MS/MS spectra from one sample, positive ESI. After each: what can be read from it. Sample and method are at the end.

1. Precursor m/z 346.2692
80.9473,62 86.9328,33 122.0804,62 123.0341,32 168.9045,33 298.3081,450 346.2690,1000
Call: Ion formula probably C20H37NNaO2+. Another ion of the same compound would help confirm this. tR 3.9 min. CE 27.

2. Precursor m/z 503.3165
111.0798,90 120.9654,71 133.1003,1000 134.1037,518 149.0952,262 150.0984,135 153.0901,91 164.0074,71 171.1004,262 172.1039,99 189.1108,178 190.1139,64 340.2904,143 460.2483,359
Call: [M+NH4]+ of C29H40O6, probably CCCc1ccc(C2OC(C(O)CO)C3OC(c4ccc(CCC)cc4)OC(CCC)C3O2)cc1. What was isolated is the M+1 isotope of that ion. Confidence 0.73. tR 3.9 min. CE 27.

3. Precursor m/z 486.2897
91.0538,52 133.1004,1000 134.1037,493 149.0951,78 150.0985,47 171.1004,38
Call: [M+H]+ of C29H40O6; best candidate, uncertain: CCCc1ccc(C2OC(C(O)CO)C3OC(c4ccc(CCC)cc4)OC(CCC)C3O2)cc1. What was isolated is the M+1 isotope of that ion. Confidence 0.60. tR 3.9 min. CE 27.

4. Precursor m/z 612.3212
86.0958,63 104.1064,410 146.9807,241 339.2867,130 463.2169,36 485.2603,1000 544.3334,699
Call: Low-mass fragments fit 104.1064 C5H14NO+, 86.0958 C5H12N+. tR 3.9 min. CE 27.

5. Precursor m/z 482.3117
89.0592,121 133.0851,131 177.1105,48 283.1732,112(C12H27O7+) 310.3085,158(C20H40NO+) 339.2870,247(C21H39O3+) 340.2901,229 341.2933,1000 439.2184,33 453.3030,35
Call: Ion formula probably C26H44NO7+. This spectrum alone may not be enough to confirm it. Confidence 0.73. tR 3.9 min. CE 27.

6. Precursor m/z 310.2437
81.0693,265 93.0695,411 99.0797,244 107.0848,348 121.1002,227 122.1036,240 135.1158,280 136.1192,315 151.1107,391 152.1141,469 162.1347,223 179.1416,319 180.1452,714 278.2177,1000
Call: Ion formula probably C19H33O3+. What was isolated is the M+1 isotope of that ion. tR 3.9 min. CE 27.

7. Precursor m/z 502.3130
85.0644,35 111.0799,62(C7H11O+) 120.9654,59 127.0746,33 133.1004,1000(C10H13+) 147.0795,32 149.0951,245(C10H13O+) 153.0900,97(C9H13O2+) 164.0073,74 171.1004,222(C9H15O3+) 189.1109,161(C9H17O4+) 339.2869,125(C21H39O3+) 441.2347,47 459.2451,328
Call: [M+NH4]+ of C29H40O6, probably CCCc1ccc(C2OC(C(O)CO)C3OC(c4ccc(CCC)cc4)OC(CCC)C3O2)cc1. Likely class: Benzene and substituted derivatives. Confidence 0.90. tR 3.9 min. CE 27.
Structure candidates for C29H40O6 [M+NH4]+, most likely first: CCCc1ccc(C2OC(C(O)CO)C3OC(c4ccc(CCC)cc4)OC(CCC)C3O2)cc1 (90%); other (10%)

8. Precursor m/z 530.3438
111.0797,36 127.0743,34 133.1003,1000(C10H13+) 147.0793,33 149.0950,192(C10H13O+) 153.0900,78(C9H13O2+) 171.1003,198(C9H15O3+) 189.1109,221(C9H17O4+)
Call: C31H48NO6+; most likely C31H44O6 as [M+NH4]+. No structure assigned. Likely class: Benzene and substituted derivatives. Confidence 0.89. tR 3.9 min. CE 27.

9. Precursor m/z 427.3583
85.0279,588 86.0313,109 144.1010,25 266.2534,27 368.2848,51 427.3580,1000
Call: Ion formula probably C25H48NO4+. Likely class: Fatty Acyls. What was isolated is the M+1 isotope of that ion. Confidence 0.88. tR 3.9 min. CE 27.

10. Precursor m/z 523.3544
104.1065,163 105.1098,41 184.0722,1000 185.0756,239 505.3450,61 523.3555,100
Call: Ion formula probably C26H53NO7P+. Likely class: Glycerophospholipids. What was isolated is the M+1 isotope of that ion. Confidence 0.89. tR 3.9 min. CE 27.

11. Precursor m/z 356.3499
88.0752,14(C4H10NO+) 102.0905,5(C5H12NO+) 106.0858,16(C4H12NO2+) 220.9328,6 338.3401,32(C22H44NO+) 356.3497,1000(precursor)
Call: Tentatively n-oleyldiethanolamine, CCCCCCCCC=CCCCCCCCCN(CCO)CCO or a related isomer (C22H45NO2, [M+H]+). Confidence 0.57. tR 3.9 min. CE 27.
Structure candidates, most likely first: n-oleyldiethanolamine, CCCCCCCCC=CCCCCCCCCN(CCO)CCO as [M+H]+ (57%); 16-cyclohexylhexadecanoic acid, O=C(O)CCCCCCCCCCCCCCCC1CCCCC1 as [M+NH4]+ (8%); other (35%)

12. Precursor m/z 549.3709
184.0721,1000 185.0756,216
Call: Tentatively the lipid LPC 20:2 (C28H54NO7P, [M+H]+). What was isolated is the M+1 isotope of that ion. Confidence 0.50. tR 3.9 min. CE 27.

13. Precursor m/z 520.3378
104.1064,77(C5H14NO+) 184.0720,1000(C5H15NO4P+) 520.3364,42(precursor)
Call: C26H51NO7P+; most likely C26H50NO7P as [M+H]+. No structure assigned. Likely class: Glycerophospholipids. Confidence 0.96. tR 3.9 min. CE 27.

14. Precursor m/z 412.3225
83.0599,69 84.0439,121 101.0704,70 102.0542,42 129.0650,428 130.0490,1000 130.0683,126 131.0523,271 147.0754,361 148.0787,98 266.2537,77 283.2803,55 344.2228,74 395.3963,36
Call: C23H43N2O4+; most likely C23H42N2O4 as [M+H]+. No structure assigned. What was isolated is the M+1 isotope of that ion. Confidence 0.71. tR 3.9 min. CE 27.

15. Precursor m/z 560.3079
86.0959,279(C5H12N+) 104.1063,1000(C5H14NO+) 162.9546,646(C2H5KO4P+) 220.9334,31 339.2863,98(C21H39O3+) 392.6873,33 501.2342,985(C23H43KO7P+) 560.3080,369(precursor)
Call: Probably LPC 18:1, C26H52NO7P, as [M+K]+. Confidence 0.85. tR 3.9 min. CE 27.

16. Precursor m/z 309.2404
81.0695,434(C6H9+) 93.0694,636(C7H9+) 95.0487,326(C6H7O+) 95.0851,386(C7H11+) 107.0849,612(C8H11+) 121.1005,423(C9H13+) 125.0953,304(C8H13O+) 133.1004,411(C10H13+) 135.1160,500(C10H15+) 147.1159,337(C11H15+) 151.1108,933(C10H15O+) 161.1314,378(C12H17+) 179.1419,988(C12H19O+) 277.2142,1000(C18H29O2+)
Call: Probably FA 18:3;O methyl ester, C19H32O3, as [M+H]+. Confidence 0.74. tR 3.9 min. CE 27.

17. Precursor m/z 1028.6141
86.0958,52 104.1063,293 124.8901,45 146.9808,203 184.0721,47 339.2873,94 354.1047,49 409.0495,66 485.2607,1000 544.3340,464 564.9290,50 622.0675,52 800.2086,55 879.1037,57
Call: Low-mass fragments fit 104.1063 C5H14NO+, 86.0958 C5H12N+. tR 3.9 min. CE 27.

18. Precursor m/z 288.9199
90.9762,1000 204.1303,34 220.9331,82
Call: Reads as inorganic or metal-containing ion. Confidence 0.80. tR 4.0 min. CE 27.

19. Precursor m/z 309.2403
81.0695,388(C6H9+) 93.0694,534(C7H9+) 95.0851,319(C7H11+) 99.0799,340(C6H11O+) 107.0849,476(C8H11+) 121.1005,353(C9H13+) 133.1003,361(C10H13+) 135.1160,473(C10H15+) 147.1158,285(C11H15+) 149.1316,269(C11H17+) 151.1107,775(C10H15O+) 161.1314,368(C12H17+) 179.1418,1000(C12H19O+) 277.2142,824(C18H29O2+)
Call: Probably FA 18:3;O methyl ester, C19H32O3, as [M+H]+. Confidence 0.74. tR 4.0 min. CE 27.

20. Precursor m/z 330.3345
76.9176,8 88.0749,20 106.0855,20 148.8257,9 148.8361,10 148.8467,19 148.8577,10 155.1060,7 239.9970,7 282.2776,14(C18H36NO+) 294.2773,8 300.2876,12(C18H38NO2+) 312.3242,30(C20H42NO+) 330.3341,1000(precursor)
Call: Ion formula C20H44NO2+; adduct and structure open. This scan alone may not settle the call. Confidence 0.96. tR 3.9 min. CE 27.

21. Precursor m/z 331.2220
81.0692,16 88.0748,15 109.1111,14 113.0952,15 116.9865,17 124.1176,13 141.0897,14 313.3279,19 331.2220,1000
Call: Ion formula probably C19H32NaO3+. Another ion of the same compound would help confirm this. tR 3.9 min. CE 27.

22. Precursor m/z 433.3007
77.9078,11 151.0467,23(C5H8N2NaO2+) 152.0304,51(C5H7NNaO3+) 152.8516,11 169.0574,80(C5H10N2NaO3+) 201.1603,13 266.3177,14 289.3432,12 341.3579,37 346.6548,13 365.1047,15 406.7241,13 416.2747,66(C23H39NNaO4+) 433.3005,1000(precursor)
Call: Tentatively the lipid FA 18:1 amide of glutamine (C23H42N2O4, [M+Na]+). Confidence 0.70. tR 4.0 min. CE 27.

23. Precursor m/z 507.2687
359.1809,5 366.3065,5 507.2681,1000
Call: Ion formula C29H40NaO6+; adduct and structure open. Another ion of the same compound would help confirm this. tR 3.9 min. CE 27.

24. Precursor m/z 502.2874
85.0644,33 111.0799,59(C7H11O+) 120.9654,70 127.0746,35 133.1004,1000(C10H13+) 149.0951,249(C10H13O+) 153.0900,86(C9H13O2+) 164.0073,87(C2H8NNaO4P+) 171.1004,222(C9H15O3+) 189.1109,158(C9H17O4+) 339.2869,139 441.2348,46(C21H39NaO6P+) 459.2450,342(C21H41NaO7P+) 502.2868,53(precursor)
Call: C23H46NNaO7P+; most likely C23H46NO7P as [M+Na]+. No structure assigned. Likely class: Glycerophospholipids. Confidence 0.98. The spectrum may be mixed. tR 4.0 min. CE 27.

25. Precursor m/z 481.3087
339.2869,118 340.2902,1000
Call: Ion formula C23H47NO7P+; adduct and structure open. What was isolated is the M+1 isotope of that ion. tR 3.9 min. CE 27.

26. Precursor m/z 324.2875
81.0695,698(C6H9+) 93.0692,280(C7H9+) 95.0850,1000(C7H11+) 107.0848,211(C8H11+) 109.1004,492(C8H13+) 121.1003,261(C9H13+) 123.1159,304(C9H15+) 137.1315,199(C10H17+) 161.1315,321(C12H17+) 245.2248,237(C18H29+) 263.2351,220(C18H31O+) 306.2770,541(C20H36NO+) 307.2615,497(C20H35O2+) 324.2873,378(precursor)
Call: Probably NAE 18:2, C20H37NO2, as [M+H]+. Confidence 0.80. tR 4.0 min. CE 27.

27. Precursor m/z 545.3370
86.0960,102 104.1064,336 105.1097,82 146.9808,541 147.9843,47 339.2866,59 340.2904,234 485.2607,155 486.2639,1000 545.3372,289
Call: Ion formula C26H52NNaO7P+; adduct and structure open. What was isolated is the M+1 isotope of that ion. tR 3.9 min. CE 27.

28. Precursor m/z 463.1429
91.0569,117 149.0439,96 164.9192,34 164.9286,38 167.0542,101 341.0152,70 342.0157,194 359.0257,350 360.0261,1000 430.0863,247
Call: Reads as siloxane background ion. This scan alone may not settle the call. Confidence 0.93. tR 3.9 min. CE 27.

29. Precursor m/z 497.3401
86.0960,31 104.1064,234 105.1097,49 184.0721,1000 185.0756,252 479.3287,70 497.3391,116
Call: Ion formula probably C24H51NO7P+. Likely class: Glycerophospholipids. What was isolated is the M+1 isotope of that ion. Confidence 0.89. tR 3.9 min. CE 27.

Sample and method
Species: Helicoverpa armigera
Instrument: Thermo Fusion Tribrid Orbitrap
Medium: artificial diet
Method: positive mode
Treatment: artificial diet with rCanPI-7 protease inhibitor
Material: whole larvae
Time: early response (0.5-6 h)
Run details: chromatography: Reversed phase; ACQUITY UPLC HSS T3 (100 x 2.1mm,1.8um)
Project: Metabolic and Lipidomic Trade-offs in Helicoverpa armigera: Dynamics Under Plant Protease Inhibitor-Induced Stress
